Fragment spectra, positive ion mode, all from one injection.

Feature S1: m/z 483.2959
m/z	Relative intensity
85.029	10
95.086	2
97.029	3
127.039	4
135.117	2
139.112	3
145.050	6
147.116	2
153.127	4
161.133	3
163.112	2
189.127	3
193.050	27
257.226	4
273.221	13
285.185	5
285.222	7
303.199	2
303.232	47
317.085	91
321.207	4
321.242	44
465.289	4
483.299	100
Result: Ion formula probably C26H43O8+. (p = 0.65). Observed at 5.4 min.
Peak formulas, by exact mass: 85.029: C4H5O2+ | 127.039: C6H7O3+ | 145.050: C6H9O4+ | 153.127: C10H17O+ | 193.050: C10H9O4+ | 257.226: C19H29+ | 273.221: C19H29O+ | 285.222: C20H29O+ | 303.232: C20H31O2+ | 321.207: C19H29O4+ | 321.242: C20H33O3+ | 483.299: C26H43O8+ precursor

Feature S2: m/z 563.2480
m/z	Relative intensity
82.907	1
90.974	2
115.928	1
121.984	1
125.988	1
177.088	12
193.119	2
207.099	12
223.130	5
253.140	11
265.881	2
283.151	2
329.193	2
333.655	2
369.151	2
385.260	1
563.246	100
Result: Ion formula probably C29H39O11+. A better scan would help confirm this. Observed at 5.3 min.

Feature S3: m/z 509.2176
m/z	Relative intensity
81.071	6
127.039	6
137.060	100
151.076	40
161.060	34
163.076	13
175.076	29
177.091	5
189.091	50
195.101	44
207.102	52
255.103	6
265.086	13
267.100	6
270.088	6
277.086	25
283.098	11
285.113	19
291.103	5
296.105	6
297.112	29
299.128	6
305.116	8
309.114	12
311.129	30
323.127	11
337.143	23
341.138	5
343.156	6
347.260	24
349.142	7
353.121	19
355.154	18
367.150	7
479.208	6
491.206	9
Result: Ion C29H33O8+, likely [M+H]+ of C29H32O8; structure open. (p = 0.84). Observed at 5.3 min.
Peak formulas, by exact mass: 81.071: C6H9+ | 127.039: C6H7O3+ | 137.060: C8H9O2+ | 151.076: C9H11O2+ | 161.060: C10H9O2+ | 163.076: C10H11O2+ | 175.076: C11H11O2+ | 177.091: C11H13O2+ | 189.091: C12H13O2+ | 195.101: C11H15O3+ | 207.102: C12H15O3+ | 255.103: C16H15O3+ | 265.086: C17H13O3+ | 277.086: C18H13O3+ | 283.098: C17H15O4+ | 285.113: C17H17O4+ | 291.103: C19H15O3+ | 297.112: C18H17O4+ | 299.128: C18H19O4+ | 309.114: C19H17O4+ | 311.129: C19H19O4+ | 323.127: C20H19O4+ | 337.143: C21H21O4+ | 341.138: C20H21O5+ | 343.156: C20H23O5+ | 355.154: C21H23O5+ | 479.208: C28H31O7+ loss of CH2O | 491.206: C29H31O7+ loss of H2O

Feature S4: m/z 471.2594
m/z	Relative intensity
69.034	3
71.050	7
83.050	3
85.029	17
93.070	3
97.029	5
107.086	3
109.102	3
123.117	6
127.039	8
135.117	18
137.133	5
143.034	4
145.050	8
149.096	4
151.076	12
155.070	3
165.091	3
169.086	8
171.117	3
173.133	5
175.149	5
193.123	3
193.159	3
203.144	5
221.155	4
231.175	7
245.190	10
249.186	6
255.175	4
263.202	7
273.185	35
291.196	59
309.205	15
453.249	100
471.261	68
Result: Ion formula probably C24H39O9+. (p = 0.78). Observed at 5.1 min.
Peak formulas, by exact mass: 71.050: C4H7O+ | 85.029: C4H5O2+ | 97.029: C5H5O2+ | 123.117: C9H15+ | 127.039: C6H7O3+ | 135.117: C10H15+ | 137.133: C10H17+ | 143.034: C6H7O4+ | 145.050: C6H9O4+ | 149.096: C10H13O+ | 151.076: C9H11O2+ | 169.086: C9H13O3+ | 173.133: C13H17+ | 175.149: C13H19+ | 203.144: C14H19O+ | 231.175: C16H23O+ | 245.190: C17H25O+ | 249.186: C16H25O2+ | 255.175: C18H23O+ | 263.202: C17H27O2+ | 273.185: C18H25O2+ | 291.196: C18H27O3+ | 453.249: C24H37O8+ loss of H2O | 471.261: C24H39O9+ precursor

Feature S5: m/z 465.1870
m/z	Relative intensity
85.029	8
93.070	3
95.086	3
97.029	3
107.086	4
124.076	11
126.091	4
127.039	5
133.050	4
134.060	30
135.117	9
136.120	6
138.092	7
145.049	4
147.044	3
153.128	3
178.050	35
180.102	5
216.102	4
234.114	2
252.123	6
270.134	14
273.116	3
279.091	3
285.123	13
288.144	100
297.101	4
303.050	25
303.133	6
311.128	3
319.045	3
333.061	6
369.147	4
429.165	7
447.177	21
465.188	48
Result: Ion C22H29N2O9+, likely [M+H]+ of C22H28N2O9; structure open. This ion alone may not settle the call. (p = 0.82). Observed at 5.2 min.
Peak formulas, by exact mass: 85.029: C4H5O2+ | 107.086: C8H11+ | 124.076: C7H10NO+ | 126.091: C7H12NO+ | 127.039: C6H7O3+ | 133.050: C5H9O4+ | 134.060: C8H8NO+ | 135.117: C10H15+ | 138.092: C8H12NO+ | 178.050: C9H8NO3+ | 180.102: C10H14NO2+ | 216.102: C13H14NO2+ | 252.123: C13H18NO4+ | 270.134: C13H20NO5+ | 285.123: C16H17N2O3+ | 288.144: C13H22NO6+ | 303.050: C15H11O7+ | 303.133: C16H19N2O4+ | 333.061: C16H13O8+ | 429.165: C22H25N2O7+ loss of 2 H2O | 447.177: C22H27N2O8+ loss of H2O | 465.188: C22H29N2O9+ precursor

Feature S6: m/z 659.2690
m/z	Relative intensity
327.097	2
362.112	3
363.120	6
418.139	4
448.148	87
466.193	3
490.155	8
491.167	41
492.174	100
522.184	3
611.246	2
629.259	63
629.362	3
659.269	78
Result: Ion C35H39N4O9+, likely [M+H]+ of C35H38N4O9; structure open. A better scan would help confirm this. (p = 0.86). Observed at 5.1 min.
Possible structures for C35H38N4O9 [M+H]+ (probability): COC(=O)C1C(=O)c2c([nH]c(Cc3[nH]c(C=O)c(C)c3CCO)c2C)C1c1[nH]c(C=C2NC(=O)C(C3CO3)=C2C)c(C)c1CCC(=O)O (in silico), p=0.11 | none of these, p=0.89
Peak formulas, by exact mass: 363.120: C17H19N2O7+ | 491.167: C26H25N3O7+• | 629.259: C34H37N4O8+ loss of CH2O | 659.269: C35H39N4O9+ precursor

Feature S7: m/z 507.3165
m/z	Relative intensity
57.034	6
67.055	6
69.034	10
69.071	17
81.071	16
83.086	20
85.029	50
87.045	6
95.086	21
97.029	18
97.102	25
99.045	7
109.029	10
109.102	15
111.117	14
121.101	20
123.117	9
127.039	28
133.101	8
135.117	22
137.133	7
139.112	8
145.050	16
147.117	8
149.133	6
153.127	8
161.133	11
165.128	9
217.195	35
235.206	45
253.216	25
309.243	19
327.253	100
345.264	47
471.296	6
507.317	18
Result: Ion formula probably C25H47O10+. (p = 0.77). Observed at 5.3 min.
Peak formulas, by exact mass: 57.034: C3H5O+ | 67.055: C5H7+ | 69.034: C4H5O+ | 69.071: C5H9+ | 81.071: C6H9+ | 83.086: C6H11+ | 85.029: C4H5O2+ | 87.045: C4H7O2+ | 95.086: C7H11+ | 97.029: C5H5O2+ | 97.102: C7H13+ | 99.045: C5H7O2+ | 109.029: C6H5O2+ | 109.102: C8H13+ | 111.117: C8H15+ | 121.101: C9H13+ | 123.117: C9H15+ | 127.039: C6H7O3+ | 133.101: C10H13+ | 135.117: C10H15+ | 137.133: C10H17+ | 139.112: C9H15O+ | 145.050: C6H9O4+ | 147.117: C11H15+ | 149.133: C11H17+ | 153.127: C10H17O+ | 161.133: C12H17+ | 165.128: C11H17O+ | 217.195: C16H25+ | 235.206: C16H27O+ | 253.216: C16H29O2+ | 309.243: C19H33O3+ | 327.253: C19H35O4+ | 345.264: C19H37O5+ | 471.296: C25H43O8+ loss of 2 H2O | 507.317: C25H47O10+ precursor

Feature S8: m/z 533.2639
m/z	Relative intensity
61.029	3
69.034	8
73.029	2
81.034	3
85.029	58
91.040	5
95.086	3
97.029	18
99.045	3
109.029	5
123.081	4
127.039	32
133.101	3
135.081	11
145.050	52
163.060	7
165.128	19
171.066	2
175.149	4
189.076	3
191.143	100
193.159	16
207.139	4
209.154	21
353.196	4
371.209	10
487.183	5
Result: Fragments with one fitting formula: 165.128 C11H17O+, 135.081 C9H11O+, 127.039 C6H7O3+, 109.029 C6H5O2+, 97.029 C5H5O2+, 85.029 C4H5O2+, 69.034 C4H5O+. Formula candidates: C31H37N2O6+ (97% of fragment height). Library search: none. Observed at 5.4 min.

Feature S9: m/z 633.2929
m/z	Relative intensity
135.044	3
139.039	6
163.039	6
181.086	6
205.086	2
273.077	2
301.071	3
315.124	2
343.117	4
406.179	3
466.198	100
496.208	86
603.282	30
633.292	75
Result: Precursor loses CH2O to 603.282. Fragments with one fitting formula: 139.039 C7H7O3+. Formula candidates: C33H45O12+ (98% of fragment height). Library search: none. Observed at 5.3 min.

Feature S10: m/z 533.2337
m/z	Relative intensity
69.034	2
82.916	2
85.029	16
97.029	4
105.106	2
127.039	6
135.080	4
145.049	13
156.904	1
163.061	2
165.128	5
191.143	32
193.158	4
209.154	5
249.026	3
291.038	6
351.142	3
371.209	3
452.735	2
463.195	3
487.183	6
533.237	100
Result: Fragments with one fitting formula: 97.029 C5H5O2+, 85.029 C4H5O2+, 69.034 C4H5O+. Formula candidates: C23H37N2O12+ (87% of fragment height). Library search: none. Observed at 5.4 min.

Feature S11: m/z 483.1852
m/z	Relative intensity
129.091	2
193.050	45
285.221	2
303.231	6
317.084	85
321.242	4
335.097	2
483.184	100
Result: Ion formula probably C21H32NaO11+. A better scan would help confirm this. (p = 0.68). Observed at 5.4 min.
Peak formulas, by exact mass: 193.050: C10H9O4+ | 317.084: C11H18NaO9+ | 483.184: C21H32NaO11+ precursor

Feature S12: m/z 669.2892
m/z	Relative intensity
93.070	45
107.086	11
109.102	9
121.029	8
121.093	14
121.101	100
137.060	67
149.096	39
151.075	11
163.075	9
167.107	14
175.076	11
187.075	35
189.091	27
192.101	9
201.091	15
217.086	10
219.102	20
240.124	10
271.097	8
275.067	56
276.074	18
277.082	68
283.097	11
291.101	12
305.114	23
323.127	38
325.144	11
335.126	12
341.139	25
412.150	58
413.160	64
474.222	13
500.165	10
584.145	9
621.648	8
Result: Ion formula probably C36H45O12+. (p = 0.63). Observed at 5.2 min.
Peak formulas, by exact mass: 93.070: C7H9+ | 107.086: C8H11+ | 109.102: C8H13+ | 121.029: C7H5O2+ | 121.101: C9H13+ | 137.060: C8H9O2+ | 149.096: C10H13O+ | 151.075: C9H11O2+ | 163.075: C10H11O2+ | 167.107: C10H15O2+ | 175.076: C11H11O2+ | 187.075: C12H11O2+ | 189.091: C12H13O2+ | 201.091: C13H13O2+ | 217.086: C13H13O3+ | 219.102: C13H15O3+ | 271.097: C16H15O4+ | 283.097: C17H15O4+ | 291.101: C19H15O3+ | 323.127: C20H19O4+ | 325.144: C20H21O4+ | 341.139: C20H21O5+ | 413.160: C23H25O7+ | 474.222: C33H30O3+•

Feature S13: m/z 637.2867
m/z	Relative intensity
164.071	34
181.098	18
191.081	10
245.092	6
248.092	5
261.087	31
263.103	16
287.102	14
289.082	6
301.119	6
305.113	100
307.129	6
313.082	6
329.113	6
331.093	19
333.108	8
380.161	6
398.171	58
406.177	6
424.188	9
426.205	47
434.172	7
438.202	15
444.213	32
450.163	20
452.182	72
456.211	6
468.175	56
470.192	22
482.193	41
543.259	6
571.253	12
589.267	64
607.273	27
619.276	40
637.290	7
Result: Ion formula probably C32H45O13+. A better scan would help confirm this. Much of the strong signal is not assigned to this ion. Observed at 5.3 min.

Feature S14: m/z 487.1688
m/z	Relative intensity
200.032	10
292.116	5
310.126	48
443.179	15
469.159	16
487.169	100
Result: Ion C22H28N2NaO9+, likely [M+Na]+ of C22H28N2O9; structure open. (p = 0.88). Observed at 5.1 min.
Peak formulas, by exact mass: 200.032: C9H7NNaO3+ | 292.116: C13H19NNaO5+ | 310.126: C13H21NNaO6+ | 443.179: C21H28N2NaO7+ loss of CO2 | 469.159: C22H26N2NaO8+ loss of H2O | 487.169: C22H28N2NaO9+ precursor

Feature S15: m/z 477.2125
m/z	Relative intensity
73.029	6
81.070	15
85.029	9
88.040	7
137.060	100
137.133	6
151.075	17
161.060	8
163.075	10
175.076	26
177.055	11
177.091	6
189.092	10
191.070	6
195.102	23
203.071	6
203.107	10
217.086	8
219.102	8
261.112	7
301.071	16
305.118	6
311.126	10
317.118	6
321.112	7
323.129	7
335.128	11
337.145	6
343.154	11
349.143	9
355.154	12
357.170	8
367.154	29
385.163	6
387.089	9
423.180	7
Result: Ion C25H33O9+, likely [M+H]+ of C25H32O9; structure open. (p = 0.83). Observed at 5.2 min.
Peak formulas, by exact mass: 73.029: C3H5O2+ | 81.070: C6H9+ | 85.029: C4H5O2+ | 137.060: C8H9O2+ | 137.133: C10H17+ | 151.075: C9H11O2+ | 161.060: C10H9O2+ | 163.075: C10H11O2+ | 175.076: C11H11O2+ | 177.055: C10H9O3+ | 177.091: C11H13O2+ | 189.092: C12H13O2+ | 191.070: C11H11O3+ | 195.102: C11H15O3+ | 203.071: C12H11O3+ | 203.107: C13H15O2+ | 217.086: C13H13O3+ | 219.102: C13H15O3+ | 261.112: C15H17O4+ | 301.071: C16H13O6+ | 343.154: C20H23O5+ | 349.143: C22H21O4+ | 355.154: C21H23O5+ | 357.170: C21H25O5+ | 367.154: C22H23O5+ | 385.163: C22H25O6+ loss of C3H8O3 | 423.180: C25H27O6+ loss of 3 H2O

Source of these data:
Sample origin: Juniperus horizontalis
Instrument: Orbitrap Fusion
Sample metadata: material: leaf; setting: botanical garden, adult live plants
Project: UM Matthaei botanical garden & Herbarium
